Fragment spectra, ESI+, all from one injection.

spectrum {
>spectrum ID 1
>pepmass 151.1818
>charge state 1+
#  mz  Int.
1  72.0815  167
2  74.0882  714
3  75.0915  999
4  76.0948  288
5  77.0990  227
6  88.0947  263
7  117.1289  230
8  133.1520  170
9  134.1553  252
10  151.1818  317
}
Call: Losses from the precursor: NH3 to 134.1553. Formula: undetermined. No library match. Retention time: 16.3 min. CE 30.

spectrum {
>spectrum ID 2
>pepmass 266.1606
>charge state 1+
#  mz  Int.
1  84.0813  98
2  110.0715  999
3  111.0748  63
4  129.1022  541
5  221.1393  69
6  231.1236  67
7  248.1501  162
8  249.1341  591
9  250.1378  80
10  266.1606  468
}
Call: Ion C12H20N5O2+, likely [M+H]+ of C12H19N5O2; structure open. Likely class: Carboxylic acids and derivatives. Estimated probability 0.76. Retention time: 16.3 min. CE 30.
Peak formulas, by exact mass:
266.1606 = precursor
249.1341 = C12H17N4O2+ (NH3 lost)
248.1501 = C12H18N5O+ (H2O lost)
231.1236 = C12H15N4O+ (H2O + NH3 lost)
129.1022 = C6H13N2O+
110.0715 = C5H8N3+
84.0813 = C5H10N+
Possible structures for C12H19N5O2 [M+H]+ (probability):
NCCCCC1NC(=O)C(Cc2cnc[nH]2)NC1=O (in silico), p=0.15
other, p=0.85

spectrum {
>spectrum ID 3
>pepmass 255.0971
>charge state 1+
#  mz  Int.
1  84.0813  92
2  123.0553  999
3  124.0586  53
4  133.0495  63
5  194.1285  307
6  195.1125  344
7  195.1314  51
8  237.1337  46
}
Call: [M]+ of C11H15N2O5, probably Nicotinamide riboside, NC(=O)c1ccc[n+](C2OC(CO)C(O)C2O)c1. Likely class: Organooxygen compounds. Estimated probability 0.80. Retention time: 16.3 min. CE 30.
Peak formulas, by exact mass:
133.0495 = C5H9O4+ (piece *C1OC(CO)C(O)C1O)
123.0553 = C6H7N2O+
84.0813 = C5H10N+
Possible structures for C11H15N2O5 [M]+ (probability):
Nicotinamide riboside, NC(=O)c1ccc[n+](C2OC(CO)C(O)C2O)c1, p=0.80
other, p=0.20

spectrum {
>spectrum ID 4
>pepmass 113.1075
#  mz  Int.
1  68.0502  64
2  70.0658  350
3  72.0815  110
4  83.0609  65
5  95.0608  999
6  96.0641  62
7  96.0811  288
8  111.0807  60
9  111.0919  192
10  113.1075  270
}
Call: Ion C6H13N2+, likely [M+H]+ of C6H12N2; structure open. Retention time: 16.2 min. CE 30.

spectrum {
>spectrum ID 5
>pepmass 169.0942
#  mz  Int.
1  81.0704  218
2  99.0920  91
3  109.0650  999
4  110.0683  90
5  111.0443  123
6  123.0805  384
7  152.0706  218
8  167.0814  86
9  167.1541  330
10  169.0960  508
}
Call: Best ion formula, uncertain: C6H14N2NaO2+. Another ion of the same compound would help confirm this. Some main peaks are unassigned, so the spectrum may be mixed. The spectrum may be mixed. Retention time: 16.3 min. CE 30.

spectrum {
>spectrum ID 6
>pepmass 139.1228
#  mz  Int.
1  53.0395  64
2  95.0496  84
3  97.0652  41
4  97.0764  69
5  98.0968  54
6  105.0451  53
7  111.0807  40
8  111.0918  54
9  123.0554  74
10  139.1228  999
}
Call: Best ion formula, uncertain: C8H15N2+. Estimated probability 0.83. Retention time: 16.2 min. CE 30.
Peak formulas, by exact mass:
139.1228 = precursor
111.0918 = C6H11N2+ (C2H4 lost)
98.0968 = C6H12N+ (C2H3N lost)
97.0764 = C5H9N2+ (C3H6 lost)
53.0395 = C4H5+ (C4H10N2 lost)

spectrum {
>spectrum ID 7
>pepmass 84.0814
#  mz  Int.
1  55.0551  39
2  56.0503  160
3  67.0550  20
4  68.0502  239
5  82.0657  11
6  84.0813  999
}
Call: Ion C5H10N+, likely [M+H]+ of C5H9N; structure open. Estimated probability 0.80. Retention time: 16.2 min. CE 30.
Peak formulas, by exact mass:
84.0813 = precursor
68.0502 = C4H6N+ (CH4 lost)
67.0550 = C5H7+ (NH3 lost)
56.0503 = C3H6N+ (C2H4 lost)
55.0551 = C4H7+ (CH3N lost)
Possible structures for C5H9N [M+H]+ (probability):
Pentanenitrile, CCCCC#N, p=0.11
1-Piperideine, C1=NCCCC1, p=0.10
2-methyl-1-azabicyclo[1.1.1]pentane, CC1C2CN1C2, p=0.09
1,2,3,6-Tetrahydropyridine, C1=CCNCC1, p=0.08
2-ethylcyclopropen-1-amine, CCC1=C(N)C1, p=0.04
other, p=0.58

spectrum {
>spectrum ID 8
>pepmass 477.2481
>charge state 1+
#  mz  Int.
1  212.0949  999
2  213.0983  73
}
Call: Formula: undetermined. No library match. Retention time: 16.2 min. CE 30.

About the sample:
Source: Mus musculus gut microbiota
MS platform: Thermo Q Exactive Orbitrap
Sample: treatment: 13C-cellulose; time: 24 h; dose: 4 g/L; material: culture medium of fecal microbiota; method: HILIC positive mode; chromatography: HILIC; SeQuant ZIC-HILIC (150 x 2.1mm, 5um)
Dataset: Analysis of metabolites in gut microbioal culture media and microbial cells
